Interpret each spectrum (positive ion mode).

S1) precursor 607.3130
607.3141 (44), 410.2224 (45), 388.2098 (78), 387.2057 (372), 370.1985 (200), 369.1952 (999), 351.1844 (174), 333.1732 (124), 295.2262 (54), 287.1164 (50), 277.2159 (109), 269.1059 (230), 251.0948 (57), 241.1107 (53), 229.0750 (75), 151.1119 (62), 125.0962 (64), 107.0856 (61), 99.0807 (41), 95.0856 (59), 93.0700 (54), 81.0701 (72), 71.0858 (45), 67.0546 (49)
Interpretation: Fragments with one fitting formula: 107.0856 C8H11+, 95.0856 C7H11+, 93.0700 C7H9+, 81.0701 C6H9+. It comes off at 3.0 min.

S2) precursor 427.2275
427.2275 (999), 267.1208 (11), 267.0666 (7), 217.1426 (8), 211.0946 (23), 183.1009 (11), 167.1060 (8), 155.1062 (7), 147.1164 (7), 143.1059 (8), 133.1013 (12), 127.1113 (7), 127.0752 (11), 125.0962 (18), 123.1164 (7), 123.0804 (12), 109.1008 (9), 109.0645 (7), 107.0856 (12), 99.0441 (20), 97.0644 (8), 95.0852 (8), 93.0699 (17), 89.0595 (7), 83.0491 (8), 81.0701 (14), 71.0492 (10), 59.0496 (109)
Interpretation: Ion C20H36NaO8+, likely [M+Na]+ of C20H36O8; structure open. Confidence 0.86. It comes off at 3.0 min.
Peaks: 59.0496 = C3H7O+; 71.0492 = C4H7O+; 81.0701 = C6H9+; 83.0491 = C5H7O+; 89.0595 = C4H9O2+; 93.0699 = C7H9+; 95.0852 = C7H11+; 97.0644 = C6H9O+; 99.0441 = C5H7O2+; 107.0856 = C8H11+; 109.0645 = C7H9O+; 109.1008 = C8H13+; 123.0804 = C8H11O+; 123.1164 = C9H15+; 125.0962 = C8H13O+; 127.0752 = C7H11O2+; 127.1113 = C8H15O+; 133.1013 = C10H13+; 143.1059 = C8H15O2+; 147.1164 = C11H15+; 155.1062 = C9H15O2+; 167.1060 = C10H15O2+; 183.1009 = C10H15O3+; 211.0946 = C9H16NaO4+; 217.1426 = C11H21O4+; 267.1208 = C12H20NaO5+; 427.2275 = precursor

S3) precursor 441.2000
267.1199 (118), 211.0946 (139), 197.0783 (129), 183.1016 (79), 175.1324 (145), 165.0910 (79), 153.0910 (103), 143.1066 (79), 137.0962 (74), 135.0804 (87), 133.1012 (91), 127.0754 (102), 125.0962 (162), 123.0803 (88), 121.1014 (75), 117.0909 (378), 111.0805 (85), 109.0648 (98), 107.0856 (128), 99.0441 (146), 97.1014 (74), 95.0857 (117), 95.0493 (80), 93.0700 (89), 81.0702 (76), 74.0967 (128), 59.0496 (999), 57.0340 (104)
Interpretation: Fragments with one fitting formula: 133.1012 C10H13+, 121.1014 C9H13+, 107.0856 C8H11+, 97.1014 C7H13+, 95.0857 C7H11+, 93.0700 C7H9+, 81.0702 C6H9+, 74.0967 C4H12N+, 59.0496 C3H7O+, 57.0340 C3H5O+. It comes off at 2.9 min.

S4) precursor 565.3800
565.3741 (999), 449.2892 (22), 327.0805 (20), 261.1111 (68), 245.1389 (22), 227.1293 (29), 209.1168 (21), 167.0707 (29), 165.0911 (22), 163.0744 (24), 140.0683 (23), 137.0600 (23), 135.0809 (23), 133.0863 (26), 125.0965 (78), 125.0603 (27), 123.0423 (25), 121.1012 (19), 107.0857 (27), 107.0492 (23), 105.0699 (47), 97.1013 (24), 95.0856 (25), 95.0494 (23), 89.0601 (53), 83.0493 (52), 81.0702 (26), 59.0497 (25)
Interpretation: Fragments with one fitting formula: 135.0809 C9H11O+, 125.0965 C8H13O+, 125.0603 C7H9O2+, 121.1012 C9H13+, 107.0857 C8H11+, 105.0699 C8H9+, 97.1013 C7H13+, 95.0856 C7H11+, 89.0601 C4H9O2+, 81.0702 C6H9+, 59.0497 C3H7O+. Commonly read as 89.0601 (polyethylene glycol unit), though other structures fit. It comes off at 2.9 min.

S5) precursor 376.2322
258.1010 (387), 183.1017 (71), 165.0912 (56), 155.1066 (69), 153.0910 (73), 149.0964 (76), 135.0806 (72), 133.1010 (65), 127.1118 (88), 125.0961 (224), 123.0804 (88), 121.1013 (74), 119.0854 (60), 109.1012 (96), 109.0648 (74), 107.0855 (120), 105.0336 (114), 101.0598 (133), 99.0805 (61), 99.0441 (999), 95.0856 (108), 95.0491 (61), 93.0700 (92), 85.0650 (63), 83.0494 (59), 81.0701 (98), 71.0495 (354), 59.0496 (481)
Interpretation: Ion C18H34NO7+, likely [M+NH4]+ of C18H30O7; structure open. A better scan would help confirm this. Confidence 0.81. It comes off at 3.0 min.
Peaks: 59.0496 = C3H7O+; 71.0495 = C4H7O+; 81.0701 = C6H9+; 83.0494 = C5H7O+; 85.0650 = C5H9O+; 93.0700 = C7H9+; 95.0491 = C6H7O+; 95.0856 = C7H11+; 99.0441 = C5H7O2+; 99.0805 = C6H11O+; 101.0598 = C5H9O2+; 105.0336 = C7H5O+; 107.0855 = C8H11+; 109.0648 = C7H9O+; 109.1012 = C8H13+; 119.0854 = C9H11+; 121.1013 = C9H13+; 123.0804 = C8H11O+; 125.0961 = C8H13O+; 127.1118 = C8H15O+; 133.1010 = C10H13+; 135.0806 = C9H11O+; 149.0964 = C10H13O+; 153.0910 = C9H13O2+; 155.1066 = C9H15O2+; 165.0912 = C10H13O2+; 183.1017 = C10H15O3+

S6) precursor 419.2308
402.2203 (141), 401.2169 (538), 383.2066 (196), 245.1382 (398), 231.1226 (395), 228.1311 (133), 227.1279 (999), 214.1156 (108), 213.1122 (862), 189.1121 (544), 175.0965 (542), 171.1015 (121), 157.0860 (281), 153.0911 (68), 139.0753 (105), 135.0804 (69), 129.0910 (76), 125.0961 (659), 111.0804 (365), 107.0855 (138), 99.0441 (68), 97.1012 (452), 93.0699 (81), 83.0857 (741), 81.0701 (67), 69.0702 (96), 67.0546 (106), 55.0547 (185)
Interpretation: Tentative composition C20H35O9+. It comes off at 2.9 min.
Peaks: 55.0547 = C4H7+; 67.0546 = C5H7+; 69.0702 = C5H9+; 81.0701 = C6H9+; 83.0857 = C6H11+; 93.0699 = C7H9+; 97.1012 = C7H13+; 99.0441 = C5H7O2+; 107.0855 = C8H11+; 111.0804 = C7H11O+; 125.0961 = C8H13O+; 129.0910 = C7H13O2+; 135.0804 = C9H11O+; 139.0753 = C8H11O2+; 153.0911 = C9H13O2+; 157.0860 = C8H13O3+; 171.1015 = C9H15O3+; 175.0965 = C8H15O4+; 189.1121 = C9H17O4+; 213.1122 = C11H17O4+; 227.1279 = C12H19O4+; 231.1226 = C11H19O5+; 245.1382 = C12H21O5+; 383.2066 = C20H31O7+ loss of 2 H2O; 401.2169 = C20H33O8+ loss of H2O

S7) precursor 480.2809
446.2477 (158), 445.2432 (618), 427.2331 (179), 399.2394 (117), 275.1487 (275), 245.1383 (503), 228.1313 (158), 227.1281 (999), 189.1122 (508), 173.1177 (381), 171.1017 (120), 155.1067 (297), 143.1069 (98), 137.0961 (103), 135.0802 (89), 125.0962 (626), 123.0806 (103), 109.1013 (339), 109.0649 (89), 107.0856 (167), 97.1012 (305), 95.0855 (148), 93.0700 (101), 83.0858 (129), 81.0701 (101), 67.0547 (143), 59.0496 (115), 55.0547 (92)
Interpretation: Tentative composition C22H42NO10+. It comes off at 3.0 min.
Peaks: 55.0547 = C4H7+; 59.0496 = C3H7O+; 67.0547 = C5H7+; 81.0701 = C6H9+; 83.0858 = C6H11+; 93.0700 = C7H9+; 95.0855 = C7H11+; 97.1012 = C7H13+; 107.0856 = C8H11+; 109.0649 = C7H9O+; 109.1013 = C8H13+; 123.0806 = C8H11O+; 125.0962 = C8H13O+; 135.0802 = C9H11O+; 137.0961 = C9H13O+; 143.1069 = C8H15O2+; 155.1067 = C9H15O2+; 171.1017 = C9H15O3+; 173.1177 = C9H17O3+; 189.1122 = C9H17O4+; 227.1281 = C12H19O4+; 245.1383 = C12H21O5+; 275.1487 = C13H23O6+; 399.2394 = C21H35O7+ loss of CH7NO3; 427.2331 = C22H35O8+ loss of 2 H2O + NH3; 445.2432 = C22H37O9+ loss of H2O + NH3

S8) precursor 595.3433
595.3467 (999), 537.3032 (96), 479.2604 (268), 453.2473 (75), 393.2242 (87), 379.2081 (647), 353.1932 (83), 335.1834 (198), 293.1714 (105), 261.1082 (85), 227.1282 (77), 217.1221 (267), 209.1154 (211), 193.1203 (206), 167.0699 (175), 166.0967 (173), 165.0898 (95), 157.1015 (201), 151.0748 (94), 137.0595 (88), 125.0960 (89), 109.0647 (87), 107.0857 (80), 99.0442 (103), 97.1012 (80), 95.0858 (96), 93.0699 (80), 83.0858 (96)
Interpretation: Ion C30H52NaO10+, likely [M+Na]+ of C30H52O10; structure open. A better scan would help confirm this. Confidence 0.72. It comes off at 3.0 min.
Peaks: 83.0858 = C6H11+; 93.0699 = C7H9+; 95.0858 = C7H11+; 97.1012 = C7H13+; 99.0442 = C5H7O2+; 107.0857 = C8H11+; 109.0647 = C7H9O+; 125.0960 = C8H13O+; 137.0595 = C8H9O2+; 151.0748 = C9H11O2+; 157.1015 = C12H13+; 167.0699 = C9H11O3+; 193.1203 = C10H18NaO2+; 209.1154 = C10H18NaO3+; 217.1221 = C14H17O2+; 227.1282 = C12H19O4+; 261.1082 = C13H18NaO4+; 293.1714 = C15H26NaO4+; 353.1932 = C17H30NaO6+; 379.2081 = C19H32NaO6+; 393.2242 = C20H34NaO6+; 479.2604 = C24H40NaO8+; 595.3467 = precursor

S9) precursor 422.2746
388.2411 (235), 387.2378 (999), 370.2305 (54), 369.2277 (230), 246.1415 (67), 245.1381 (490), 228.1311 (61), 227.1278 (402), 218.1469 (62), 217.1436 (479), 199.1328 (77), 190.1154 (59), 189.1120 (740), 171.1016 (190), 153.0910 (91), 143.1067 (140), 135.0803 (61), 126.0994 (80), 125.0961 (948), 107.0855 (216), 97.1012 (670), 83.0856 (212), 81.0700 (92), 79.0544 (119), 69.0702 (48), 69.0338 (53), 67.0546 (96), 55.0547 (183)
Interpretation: Tentative composition C20H40NO8+. It comes off at 3.0 min.
Peaks: 55.0547 = C4H7+; 67.0546 = C5H7+; 69.0338 = C4H5O+; 69.0702 = C5H9+; 79.0544 = C6H7+; 81.0700 = C6H9+; 83.0856 = C6H11+; 97.1012 = C7H13+; 107.0855 = C8H11+; 125.0961 = C8H13O+; 135.0803 = C9H11O+; 143.1067 = C8H15O2+; 153.0910 = C9H13O2+; 171.1016 = C9H15O3+; 189.1120 = C9H17O4+; 199.1328 = C11H19O3+; 217.1436 = C11H21O4+; 227.1278 = C12H19O4+; 245.1381 = C12H21O5+; 369.2277 = C20H33O6+ loss of 2 H2O + NH3; 387.2378 = C20H35O7+ loss of H2O + NH3

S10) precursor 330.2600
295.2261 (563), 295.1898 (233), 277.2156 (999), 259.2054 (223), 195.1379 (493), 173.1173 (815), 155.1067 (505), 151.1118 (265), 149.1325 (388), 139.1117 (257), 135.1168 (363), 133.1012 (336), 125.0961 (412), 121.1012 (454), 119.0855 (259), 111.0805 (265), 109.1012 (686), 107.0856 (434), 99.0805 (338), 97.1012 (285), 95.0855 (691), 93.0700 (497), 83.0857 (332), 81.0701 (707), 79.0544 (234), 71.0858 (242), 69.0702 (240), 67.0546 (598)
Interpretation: Fragments with one fitting formula: 121.1012 C9H13+, 119.0855 C9H11+, 109.1012 C8H13+, 107.0856 C8H11+, 97.1012 C7H13+, 95.0855 C7H11+, 93.0700 C7H9+, 83.0857 C6H11+, 81.0701 C6H9+, 79.0544 C6H7+, 71.0858 C5H11+, 69.0702 C5H9+, 67.0546 C5H7+. It comes off at 3.0 min.

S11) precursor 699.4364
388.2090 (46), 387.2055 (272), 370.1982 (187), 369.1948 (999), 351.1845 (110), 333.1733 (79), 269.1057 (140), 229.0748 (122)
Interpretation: Tentative composition C37H63O12+. A better scan would help confirm this. Much of the strong signal is not assigned to this ion. It comes off at 3.0 min.

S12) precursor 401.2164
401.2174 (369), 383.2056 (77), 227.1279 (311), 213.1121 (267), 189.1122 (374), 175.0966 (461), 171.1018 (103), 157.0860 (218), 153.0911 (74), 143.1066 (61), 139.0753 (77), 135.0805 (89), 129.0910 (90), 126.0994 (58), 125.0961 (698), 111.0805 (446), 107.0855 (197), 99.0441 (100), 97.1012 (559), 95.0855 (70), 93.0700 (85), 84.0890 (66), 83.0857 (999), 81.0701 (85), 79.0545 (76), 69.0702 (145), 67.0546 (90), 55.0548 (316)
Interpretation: Tentative composition C20H33O8+. Confidence 0.70. It comes off at 2.9 min.
Peaks: 55.0548 = C4H7+; 67.0546 = C5H7+; 69.0702 = C5H9+; 79.0545 = C6H7+; 81.0701 = C6H9+; 83.0857 = C6H11+; 93.0700 = C7H9+; 95.0855 = C7H11+; 97.1012 = C7H13+; 99.0441 = C5H7O2+; 107.0855 = C8H11+; 111.0805 = C7H11O+; 125.0961 = C8H13O+; 129.0910 = C7H13O2+; 135.0805 = C9H11O+; 139.0753 = C8H11O2+; 143.1066 = C8H15O2+; 153.0911 = C9H13O2+; 157.0860 = C8H13O3+; 171.1018 = C9H15O3+; 175.0966 = C8H15O4+; 189.1122 = C9H17O4+; 213.1121 = C11H17O4+; 227.1279 = C12H19O4+; 383.2056 = C20H31O7+ loss of H2O; 401.2174 = precursor

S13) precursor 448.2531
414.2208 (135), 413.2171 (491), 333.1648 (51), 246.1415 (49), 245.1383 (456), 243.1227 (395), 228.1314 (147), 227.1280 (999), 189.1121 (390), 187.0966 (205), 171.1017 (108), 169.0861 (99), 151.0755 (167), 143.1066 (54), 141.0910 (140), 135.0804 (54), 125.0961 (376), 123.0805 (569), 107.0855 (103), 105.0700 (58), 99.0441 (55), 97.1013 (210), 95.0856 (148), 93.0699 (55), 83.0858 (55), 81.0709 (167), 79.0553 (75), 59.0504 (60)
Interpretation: Tentative composition C21H38NO9+. It comes off at 2.9 min.
Peaks: 79.0553 = C6H7+; 81.0709 = C6H9+; 83.0858 = C6H11+; 93.0699 = C7H9+; 95.0856 = C7H11+; 97.1013 = C7H13+; 99.0441 = C5H7O2+; 105.0700 = C8H9+; 107.0855 = C8H11+; 123.0805 = C8H11O+; 125.0961 = C8H13O+; 135.0804 = C9H11O+; 141.0910 = C8H13O2+; 143.1066 = C8H15O2+; 151.0755 = C9H11O2+; 169.0861 = C9H13O3+; 171.1017 = C9H15O3+; 187.0966 = C9H15O4+; 189.1121 = C9H17O4+; 227.1280 = C12H19O4+; 243.1227 = C12H19O5+; 245.1383 = C12H21O5+; 413.2171 = C21H33O8+ loss of H2O + NH3

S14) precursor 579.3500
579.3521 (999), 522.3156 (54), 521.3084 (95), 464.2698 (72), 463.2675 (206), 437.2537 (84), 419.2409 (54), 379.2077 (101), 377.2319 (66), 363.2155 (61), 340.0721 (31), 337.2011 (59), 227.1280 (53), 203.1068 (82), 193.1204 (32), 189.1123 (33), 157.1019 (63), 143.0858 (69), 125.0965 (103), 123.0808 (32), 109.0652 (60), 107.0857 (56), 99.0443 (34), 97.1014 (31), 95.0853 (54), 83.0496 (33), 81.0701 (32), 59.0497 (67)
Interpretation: Fragments with one fitting formula: 157.1019 C12H13+, 143.0858 C11H11+, 107.0857 C8H11+, 97.1014 C7H13+, 95.0853 C7H11+, 83.0496 C5H7O+, 81.0701 C6H9+, 59.0497 C3H7O+. It comes off at 3.0 min.

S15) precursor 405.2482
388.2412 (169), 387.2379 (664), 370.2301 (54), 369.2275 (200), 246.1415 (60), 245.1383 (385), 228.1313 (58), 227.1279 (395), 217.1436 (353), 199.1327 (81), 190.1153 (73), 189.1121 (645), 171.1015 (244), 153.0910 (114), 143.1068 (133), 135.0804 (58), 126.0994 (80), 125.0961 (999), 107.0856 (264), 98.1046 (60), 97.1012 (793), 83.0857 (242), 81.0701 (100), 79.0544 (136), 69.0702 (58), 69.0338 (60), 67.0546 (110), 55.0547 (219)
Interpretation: Tentative composition C20H37O8+. It comes off at 3.0 min.
Peaks: 55.0547 = C4H7+; 67.0546 = C5H7+; 69.0338 = C4H5O+; 69.0702 = C5H9+; 79.0544 = C6H7+; 81.0701 = C6H9+; 83.0857 = C6H11+; 97.1012 = C7H13+; 107.0856 = C8H11+; 125.0961 = C8H13O+; 135.0804 = C9H11O+; 143.1068 = C8H15O2+; 153.0910 = C9H13O2+; 171.1015 = C9H15O3+; 189.1121 = C9H17O4+; 199.1327 = C11H19O3+; 217.1436 = C11H21O4+; 227.1279 = C12H19O4+; 245.1383 = C12H21O5+; 369.2275 = C20H33O6+ loss of 2 H2O; 387.2379 = C20H35O7+ loss of H2O

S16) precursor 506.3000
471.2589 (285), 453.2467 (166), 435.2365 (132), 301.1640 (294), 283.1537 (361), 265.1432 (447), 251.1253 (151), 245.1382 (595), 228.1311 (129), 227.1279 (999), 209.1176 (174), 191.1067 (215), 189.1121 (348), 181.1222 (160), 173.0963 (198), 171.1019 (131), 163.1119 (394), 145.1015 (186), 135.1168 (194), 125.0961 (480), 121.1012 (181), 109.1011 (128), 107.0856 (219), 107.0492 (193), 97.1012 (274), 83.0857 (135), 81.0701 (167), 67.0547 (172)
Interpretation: Tentative composition C24H44NO10+. Confidence 0.81. It comes off at 3.0 min.
Peaks: 67.0547 = C5H7+; 81.0701 = C6H9+; 83.0857 = C6H11+; 97.1012 = C7H13+; 107.0492 = C7H7O+; 107.0856 = C8H11+; 109.1011 = C8H13+; 121.1012 = C9H13+; 125.0961 = C8H13O+; 135.1168 = C10H15+; 145.1015 = C11H13+; 163.1119 = C11H15O+; 171.1019 = C9H15O3+; 173.0963 = C12H13O+; 181.1222 = C11H17O2+; 189.1121 = C9H17O4+; 191.1067 = C12H15O2+; 209.1176 = C12H17O3+; 227.1279 = C12H19O4+; 245.1382 = C12H21O5+; 265.1432 = C15H21O4+; 283.1537 = C15H23O5+; 301.1640 = C15H25O6+; 435.2365 = C24H35O7+ loss of H9NO3; 453.2467 = C24H37O8+ loss of 2 H2O + NH3; 471.2589 = C24H39O9+ loss of H2O + NH3

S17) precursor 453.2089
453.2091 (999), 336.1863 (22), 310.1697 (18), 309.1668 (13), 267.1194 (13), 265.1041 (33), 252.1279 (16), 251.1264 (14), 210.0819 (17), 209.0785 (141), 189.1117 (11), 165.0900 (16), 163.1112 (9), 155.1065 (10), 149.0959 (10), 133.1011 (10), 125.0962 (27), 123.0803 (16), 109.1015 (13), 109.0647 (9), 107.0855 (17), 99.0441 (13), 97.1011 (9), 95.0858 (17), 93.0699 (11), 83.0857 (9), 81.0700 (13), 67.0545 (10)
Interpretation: Tentative composition C21H34NaO9+. Confidence 0.61. It comes off at 2.9 min.
Peaks: 67.0545 = C5H7+; 81.0700 = C6H9+; 83.0857 = C6H11+; 93.0699 = C7H9+; 95.0858 = C7H11+; 97.1011 = C7H13+; 99.0441 = C5H7O2+; 107.0855 = C8H11+; 109.0647 = C7H9O+; 109.1015 = C8H13+; 123.0803 = C8H11O+; 125.0962 = C8H13O+; 133.1011 = C10H13+; 149.0959 = C10H13O+; 155.1065 = C9H15O2+; 163.1112 = C11H15O+; 165.0900 = C10H13O2+; 189.1117 = C9H17O4+; 209.0785 = C9H14NaO4+; 265.1041 = C12H18NaO5+; 267.1194 = C12H20NaO5+; 309.1668 = C15H26NaO5+; 453.2091 = precursor

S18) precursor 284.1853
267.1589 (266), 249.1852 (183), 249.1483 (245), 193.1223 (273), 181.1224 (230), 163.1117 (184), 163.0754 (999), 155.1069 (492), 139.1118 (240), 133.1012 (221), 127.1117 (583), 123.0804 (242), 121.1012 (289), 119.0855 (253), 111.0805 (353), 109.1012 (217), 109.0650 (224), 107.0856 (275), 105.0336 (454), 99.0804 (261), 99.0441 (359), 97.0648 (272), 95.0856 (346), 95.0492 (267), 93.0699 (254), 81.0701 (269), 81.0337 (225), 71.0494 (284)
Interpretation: Ion C15H26NO4+, likely [M+NH4]+ of C15H22O4; structure open. Class: Benzene and substituted derivatives. Confidence 0.97. It comes off at 2.9 min.
Peaks: 71.0494 = C4H7O+; 81.0337 = C5H5O+; 81.0701 = C6H9+; 93.0699 = C7H9+; 95.0492 = C6H7O+; 95.0856 = C7H11+; 97.0648 = C6H9O+; 99.0441 = C5H7O2+; 99.0804 = C6H11O+; 105.0336 = C7H5O+; 107.0856 = C8H11+; 109.0650 = C7H9O+; 109.1012 = C8H13+; 111.0805 = C7H11O+; 119.0855 = C9H11+; 121.1012 = C9H13+; 123.0804 = C8H11O+; 127.1117 = C8H15O+; 133.1012 = C10H13+; 139.1118 = C9H15O+; 155.1069 = C9H15O2+; 163.1117 = C11H15O+; 181.1224 = C11H17O2+; 193.1223 = C12H17O2+ loss of C3H9NO2; 249.1483 = C15H21O3+ loss of H2O + NH3; 267.1589 = C15H23O4+ loss of NH3

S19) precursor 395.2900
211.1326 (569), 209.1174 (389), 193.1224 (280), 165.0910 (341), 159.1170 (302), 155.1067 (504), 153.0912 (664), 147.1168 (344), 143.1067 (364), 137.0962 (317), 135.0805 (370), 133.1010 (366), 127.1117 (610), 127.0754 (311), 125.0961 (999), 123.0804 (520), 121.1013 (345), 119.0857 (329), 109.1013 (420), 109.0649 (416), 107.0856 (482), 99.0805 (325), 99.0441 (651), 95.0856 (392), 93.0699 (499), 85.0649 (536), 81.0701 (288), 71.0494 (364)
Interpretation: Fragments with one fitting formula: 159.1170 C12H15+, 147.1168 C11H15+, 133.1010 C10H13+, 121.1013 C9H13+, 119.0857 C9H11+, 109.1013 C8H13+, 107.0856 C8H11+, 95.0856 C7H11+, 93.0699 C7H9+, 81.0701 C6H9+. It comes off at 2.9 min.

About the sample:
Organism: Homo sapiens
MS platform: Q Exactive
Method: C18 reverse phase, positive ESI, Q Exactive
Extract: ethanol-water (9:1)
Material: arm skin swab
Time: day 3
Tags: SEED, untargeted metabolomics, fecal
Accession: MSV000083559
